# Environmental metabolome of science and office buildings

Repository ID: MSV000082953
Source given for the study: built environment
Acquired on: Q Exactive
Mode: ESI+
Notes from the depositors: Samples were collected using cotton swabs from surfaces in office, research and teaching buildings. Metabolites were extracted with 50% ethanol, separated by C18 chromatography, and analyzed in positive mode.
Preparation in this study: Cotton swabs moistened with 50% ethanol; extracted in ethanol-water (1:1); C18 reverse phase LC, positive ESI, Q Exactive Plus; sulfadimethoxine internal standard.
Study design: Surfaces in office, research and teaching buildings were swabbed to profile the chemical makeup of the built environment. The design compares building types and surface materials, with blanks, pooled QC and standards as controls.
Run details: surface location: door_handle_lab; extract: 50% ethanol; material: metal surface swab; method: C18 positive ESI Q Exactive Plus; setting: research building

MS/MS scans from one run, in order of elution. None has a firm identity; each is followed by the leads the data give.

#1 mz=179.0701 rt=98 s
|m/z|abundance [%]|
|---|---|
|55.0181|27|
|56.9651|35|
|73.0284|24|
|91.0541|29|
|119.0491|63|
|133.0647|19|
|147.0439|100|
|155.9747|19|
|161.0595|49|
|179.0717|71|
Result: Precursor loses H2O to 161.0595, CH4O to 147.0439, CH2O2 to 133.0647, C2H4O2 to 119.0491. Small ions: 91.0541 C7H7+, 73.0284 C3H5O2+, 55.0181 C3H3O+.

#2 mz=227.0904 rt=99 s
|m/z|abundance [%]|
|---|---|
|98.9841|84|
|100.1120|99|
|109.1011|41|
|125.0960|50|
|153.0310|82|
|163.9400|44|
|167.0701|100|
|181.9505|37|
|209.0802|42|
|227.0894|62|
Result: Precursor loses H2O to 209.0802, C2H4O2 to 167.0701. Small ions: 167.0701 C9H11O3+, 125.0960 C8H13O+, 109.1011 C8H13+.

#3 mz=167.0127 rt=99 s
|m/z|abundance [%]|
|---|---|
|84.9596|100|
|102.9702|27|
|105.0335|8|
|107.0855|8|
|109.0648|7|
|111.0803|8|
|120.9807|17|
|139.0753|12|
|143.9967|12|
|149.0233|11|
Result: Reads as inorganic or metal-containing ion. This scan alone may not settle the call. Estimated probability 0.78.

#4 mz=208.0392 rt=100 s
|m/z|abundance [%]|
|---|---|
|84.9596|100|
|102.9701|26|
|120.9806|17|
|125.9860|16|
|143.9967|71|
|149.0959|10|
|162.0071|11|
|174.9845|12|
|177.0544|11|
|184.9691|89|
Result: Unassigned.

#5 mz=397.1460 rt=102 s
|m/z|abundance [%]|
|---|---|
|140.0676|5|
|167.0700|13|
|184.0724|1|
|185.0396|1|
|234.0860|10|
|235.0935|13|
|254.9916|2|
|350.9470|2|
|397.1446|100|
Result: [M+Na]+ of C17H26O9; a weak lead is Dihydrosyringin, COc1cc(CCCO)cc(OC)c1OC1OC(CO)C(O)C(O)C1O or something close to it. Estimated probability 0.50.
Possible structures for C17H26O9 [M+Na]+ (probability): Dihydrosyringin, COc1cc(CCCO)cc(OC)c1OC1OC(CO)C(O)C(O)C1O: 41%; something else: 59%
Annotated peaks: 397.1446 C17H26NaO9+ (precursor); 235.0935 C11H16NaO4+; 234.0860 C11H15NaO4+•; 184.0724 C9H12O4+•; 167.0700 C9H11O3+

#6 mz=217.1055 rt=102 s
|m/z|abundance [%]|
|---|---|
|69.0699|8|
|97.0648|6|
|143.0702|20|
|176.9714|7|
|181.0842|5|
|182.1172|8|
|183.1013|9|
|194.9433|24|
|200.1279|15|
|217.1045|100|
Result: Precursor loses 2 H2O to 181.0842. Small ions: 143.0702 C7H11O3+, 97.0648 C6H9O+, 69.0699 C5H9+.

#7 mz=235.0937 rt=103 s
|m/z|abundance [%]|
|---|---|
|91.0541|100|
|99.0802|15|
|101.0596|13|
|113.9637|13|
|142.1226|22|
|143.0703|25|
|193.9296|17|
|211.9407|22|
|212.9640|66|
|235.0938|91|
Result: Ion C11H16NaO4+, likely [M+Na]+ of C11H16O4; structure open. Estimated probability 0.76.
Annotated peaks: 235.0938 C11H16NaO4+ (precursor); 143.0703 C7H11O3+; 101.0596 C5H9O2+; 99.0802 C6H11O+; 91.0541 C7H7+

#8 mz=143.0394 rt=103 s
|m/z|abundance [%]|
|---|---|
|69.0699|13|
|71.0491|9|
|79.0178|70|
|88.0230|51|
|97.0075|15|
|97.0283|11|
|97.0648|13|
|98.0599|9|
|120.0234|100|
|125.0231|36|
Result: Small ions: 98.0599 C5H8NO+, 97.0648 C6H9O+, 71.0491 C4H7O+, 69.0699 C5H9+.

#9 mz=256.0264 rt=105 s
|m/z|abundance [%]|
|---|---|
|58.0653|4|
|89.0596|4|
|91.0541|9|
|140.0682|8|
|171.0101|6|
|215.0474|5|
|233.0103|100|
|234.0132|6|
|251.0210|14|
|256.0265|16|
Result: Reads as iron adduct ion (FeC9H14NO4+). Estimated probability 0.76.

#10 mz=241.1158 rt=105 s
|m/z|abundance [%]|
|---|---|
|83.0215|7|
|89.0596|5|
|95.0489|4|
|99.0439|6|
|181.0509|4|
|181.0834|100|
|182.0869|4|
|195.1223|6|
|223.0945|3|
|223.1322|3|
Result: Small ions: 99.0439 C5H7O2+, 89.0596 C4H9O2+.

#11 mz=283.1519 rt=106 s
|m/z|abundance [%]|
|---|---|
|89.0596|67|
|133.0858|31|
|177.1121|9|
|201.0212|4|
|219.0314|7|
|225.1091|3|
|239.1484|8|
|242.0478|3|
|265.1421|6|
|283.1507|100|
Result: Small ions: 133.0858 C6H13O3+, 89.0596 C4H9O2+. Candidate ion formulas, none certain: C13H24NaO5+ (71% of fragment height).

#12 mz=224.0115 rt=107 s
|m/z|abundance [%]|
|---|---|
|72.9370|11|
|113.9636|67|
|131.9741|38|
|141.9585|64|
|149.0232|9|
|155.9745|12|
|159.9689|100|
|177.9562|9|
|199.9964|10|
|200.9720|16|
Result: Reads as iron adduct ion (FeC7H10N3O2+). Estimated probability 0.86.

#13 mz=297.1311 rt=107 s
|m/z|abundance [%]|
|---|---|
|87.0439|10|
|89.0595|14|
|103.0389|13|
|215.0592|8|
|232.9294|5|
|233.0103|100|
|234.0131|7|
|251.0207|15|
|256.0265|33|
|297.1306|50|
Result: Small ions: 103.0389 C4H7O3+, 89.0595 C4H9O2+, 87.0439 C4H7O2+.

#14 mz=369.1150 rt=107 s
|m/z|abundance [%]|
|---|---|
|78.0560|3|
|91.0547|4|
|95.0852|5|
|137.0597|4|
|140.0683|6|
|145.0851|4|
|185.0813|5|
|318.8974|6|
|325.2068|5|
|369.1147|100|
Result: Ion formula probably C15H22NaO9+. This scan alone may not settle the call.

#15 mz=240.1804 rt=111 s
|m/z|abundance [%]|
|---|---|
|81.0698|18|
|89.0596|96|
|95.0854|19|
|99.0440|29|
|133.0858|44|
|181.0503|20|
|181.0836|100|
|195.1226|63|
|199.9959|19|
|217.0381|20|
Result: Ion formula probably C10H26NO5+. This scan alone may not settle the call.

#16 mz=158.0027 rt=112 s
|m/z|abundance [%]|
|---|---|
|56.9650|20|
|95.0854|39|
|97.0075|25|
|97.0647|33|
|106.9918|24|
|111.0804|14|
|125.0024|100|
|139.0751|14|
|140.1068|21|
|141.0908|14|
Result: Unknown.

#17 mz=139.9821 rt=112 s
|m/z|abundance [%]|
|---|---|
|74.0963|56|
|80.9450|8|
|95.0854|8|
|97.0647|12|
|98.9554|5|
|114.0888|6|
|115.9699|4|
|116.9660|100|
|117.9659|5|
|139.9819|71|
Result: Reads as inorganic or metal-containing ion. This scan alone may not settle the call. Estimated probability 0.78.

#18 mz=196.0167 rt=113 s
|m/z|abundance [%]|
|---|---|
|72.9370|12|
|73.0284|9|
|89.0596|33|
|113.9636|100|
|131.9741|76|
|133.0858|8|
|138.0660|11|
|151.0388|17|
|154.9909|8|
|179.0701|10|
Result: Reads as iron adduct ion (FeC6H10N3O+). Estimated probability 0.52.

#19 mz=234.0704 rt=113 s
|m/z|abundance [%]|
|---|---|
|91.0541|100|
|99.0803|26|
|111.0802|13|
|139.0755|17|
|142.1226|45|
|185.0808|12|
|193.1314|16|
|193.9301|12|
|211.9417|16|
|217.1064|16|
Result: Small ions: 91.0541 C7H7+.

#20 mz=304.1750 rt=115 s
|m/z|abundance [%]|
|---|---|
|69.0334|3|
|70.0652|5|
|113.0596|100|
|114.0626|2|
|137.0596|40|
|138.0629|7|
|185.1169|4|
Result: [M+NH4]+ of C14H22O6, probably C=C(C)C(=O)OCCOCCOCCOC(=O)C(=C)C. Estimated probability 0.76.
Possible structures for C14H22O6 [M+NH4]+ (probability): C=C(C)C(=O)OCCOCCOCCOC(=O)C(=C)C: 76%; something else: 24%
Annotated peaks: 137.0596 C8H9O2+; 113.0596 C6H9O2+ (piece *CCOC(=O)C(=C)C)

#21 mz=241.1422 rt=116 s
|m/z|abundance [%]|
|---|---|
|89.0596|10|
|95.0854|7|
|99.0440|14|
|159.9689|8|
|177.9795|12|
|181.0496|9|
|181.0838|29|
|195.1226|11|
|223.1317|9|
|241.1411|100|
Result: Precursor loses H2O to 223.1317, C6H10O4 to 95.0854. Small ions: 99.0440 C5H7O2+, 95.0854 C7H11+, 89.0596 C4H9O2+.

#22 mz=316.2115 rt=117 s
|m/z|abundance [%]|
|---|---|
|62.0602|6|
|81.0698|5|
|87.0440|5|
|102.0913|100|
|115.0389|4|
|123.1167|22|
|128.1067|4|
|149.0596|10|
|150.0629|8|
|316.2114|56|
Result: Ion C16H30NO5+, likely [M+H]+ of C16H29NO5; structure open. Class: Fatty Acyls. Estimated probability 0.89.
Possible structures for C16H29NO5 [M+H]+ (probability): COC(=O)CCC(=O)OCCN1C(C)(C)CC(O)CC1(C)C: 11%; CC1(C)CC(OC(=O)CCCC(=O)O)CC(C)(C)N1CCO (in silico): 3%; COC(=O)CCC(=O)OC1CC(C)(C)N(CCO)C(C)(C)C1 (in silico): 3%; something else: 83%
Annotated peaks: 316.2114 C16H30NO5+ (precursor); 149.0596 C9H9O2+; 123.1167 C9H15+; 102.0913 C5H12NO+; 87.0440 C4H7O2+; 81.0698 C6H9+; 62.0602 C2H8NO+

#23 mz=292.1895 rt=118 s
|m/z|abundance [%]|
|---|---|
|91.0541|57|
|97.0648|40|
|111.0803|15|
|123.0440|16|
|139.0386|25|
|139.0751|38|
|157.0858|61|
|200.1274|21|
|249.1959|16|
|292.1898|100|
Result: Ion formula probably C17H26NO3+. Estimated probability 0.88.
Annotated peaks: 292.1898 C17H26NO3+ (precursor); 200.1274 C10H18NO3+; 157.0858 C8H13O3+; 139.0751 C8H11O2+; 139.0386 C7H7O3+; 123.0440 C7H7O2+; 111.0803 C7H11O+; 97.0648 C6H9O+; 91.0541 C7H7+

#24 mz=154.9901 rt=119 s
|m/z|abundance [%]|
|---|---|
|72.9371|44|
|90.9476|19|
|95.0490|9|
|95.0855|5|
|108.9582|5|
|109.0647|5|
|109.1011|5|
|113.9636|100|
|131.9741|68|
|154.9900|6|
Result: Reads as inorganic or metal-containing ion. Estimated probability 0.80.

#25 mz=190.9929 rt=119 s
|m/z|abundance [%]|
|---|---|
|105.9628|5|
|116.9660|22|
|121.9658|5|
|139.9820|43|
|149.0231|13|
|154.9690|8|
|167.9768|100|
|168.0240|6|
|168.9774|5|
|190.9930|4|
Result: Reads as inorganic or metal-containing ion. Estimated probability 0.80.

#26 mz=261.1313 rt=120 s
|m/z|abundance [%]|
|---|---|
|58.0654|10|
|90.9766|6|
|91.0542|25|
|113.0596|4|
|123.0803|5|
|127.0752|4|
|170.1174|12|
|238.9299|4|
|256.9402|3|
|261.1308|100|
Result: Tentatively pentaethylene glycol, OCCOCCOCCOCCOCCO (C10H22O6, [M+Na]+). This ion alone may not settle the call. Estimated probability 0.58.
Annotated peaks: 261.1308 C10H22NaO6+ (precursor); 127.0752 C7H11O2+; 123.0803 C8H11O+; 113.0596 C6H9O2+; 91.0542 C7H7+

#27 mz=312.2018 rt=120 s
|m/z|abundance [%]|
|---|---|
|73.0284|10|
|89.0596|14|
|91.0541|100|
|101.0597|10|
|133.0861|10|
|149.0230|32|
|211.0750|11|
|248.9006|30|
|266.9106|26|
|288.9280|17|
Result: Ion C13H30NO7+, likely [M+NH4]+ of C13H26O7; structure open. This scan alone may not settle the call. Estimated probability 0.70.
Annotated peaks: 133.0861 C6H13O3+; 101.0597 C5H9O2+; 91.0541 C7H7+; 89.0596 C4H9O2+; 73.0284 C3H5O2+

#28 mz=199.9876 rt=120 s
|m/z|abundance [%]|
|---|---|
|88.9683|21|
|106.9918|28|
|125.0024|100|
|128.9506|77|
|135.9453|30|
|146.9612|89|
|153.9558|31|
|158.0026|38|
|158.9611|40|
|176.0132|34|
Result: Reads as iron adduct ion (FeC5H8N2O3+). Estimated probability 0.95.

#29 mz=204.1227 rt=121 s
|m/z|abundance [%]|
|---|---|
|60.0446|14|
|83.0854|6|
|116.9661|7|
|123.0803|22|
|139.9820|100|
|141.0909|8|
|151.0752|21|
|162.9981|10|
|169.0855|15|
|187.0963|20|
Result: Ion C9H18NO4+, likely [M+NH4]+ of C9H14O4; structure open.

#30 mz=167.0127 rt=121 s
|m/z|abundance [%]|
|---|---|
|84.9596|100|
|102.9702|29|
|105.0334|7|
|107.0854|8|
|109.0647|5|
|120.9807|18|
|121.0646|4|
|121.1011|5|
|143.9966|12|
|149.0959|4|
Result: Reads as inorganic or metal-containing ion. Estimated probability 0.80.

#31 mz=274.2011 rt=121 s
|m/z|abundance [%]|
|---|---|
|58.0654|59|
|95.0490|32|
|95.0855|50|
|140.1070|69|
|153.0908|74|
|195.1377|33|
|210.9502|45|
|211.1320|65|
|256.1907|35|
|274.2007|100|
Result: The ion is C14H28NO4+. This scan alone may not settle the call. Estimated probability 0.96.
Annotated peaks: 274.2007 C14H28NO4+ (precursor); 256.1907 C14H26NO3+; 211.1320 C12H19O3+; 195.1377 C12H19O2+; 95.0855 C7H11+; 95.0490 C6H7O+

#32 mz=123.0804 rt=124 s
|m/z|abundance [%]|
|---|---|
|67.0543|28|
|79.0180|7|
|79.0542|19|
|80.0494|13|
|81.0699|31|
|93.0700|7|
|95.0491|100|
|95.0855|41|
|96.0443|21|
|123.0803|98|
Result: Ion C8H11O+, likely [M+H]+ of C8H10O; structure open. Estimated probability 0.85.
Annotated peaks: 123.0803 C8H11O+ (precursor); 95.0855 C7H11+; 95.0491 C6H7O+; 93.0700 C7H9+; 81.0699 C6H9+; 79.0542 C6H7+; 79.0180 C5H3O+; 67.0543 C5H7+

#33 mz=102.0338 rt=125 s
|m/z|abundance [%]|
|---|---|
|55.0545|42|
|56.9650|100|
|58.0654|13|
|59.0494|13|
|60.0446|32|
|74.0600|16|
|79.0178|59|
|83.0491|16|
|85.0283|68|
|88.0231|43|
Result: No annotation.

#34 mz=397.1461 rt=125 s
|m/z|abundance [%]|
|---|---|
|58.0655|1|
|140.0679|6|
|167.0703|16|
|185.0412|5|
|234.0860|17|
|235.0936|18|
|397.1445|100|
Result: [M+Na]+ of C17H26O9; a weak lead is Dihydrosyringin, COc1cc(CCCO)cc(OC)c1OC1OC(CO)C(O)C(O)C1O or something close to it. Estimated probability 0.51.
Possible structures for C17H26O9 [M+Na]+ (probability): Dihydrosyringin, COc1cc(CCCO)cc(OC)c1OC1OC(CO)C(O)C(O)C1O: 41%; something else: 59%
Annotated peaks: 397.1445 C17H26NaO9+ (precursor); 235.0936 C11H16NaO4+; 234.0860 C11H15NaO4+•; 185.0412 C6H10NaO5+; 167.0703 C9H11O3+
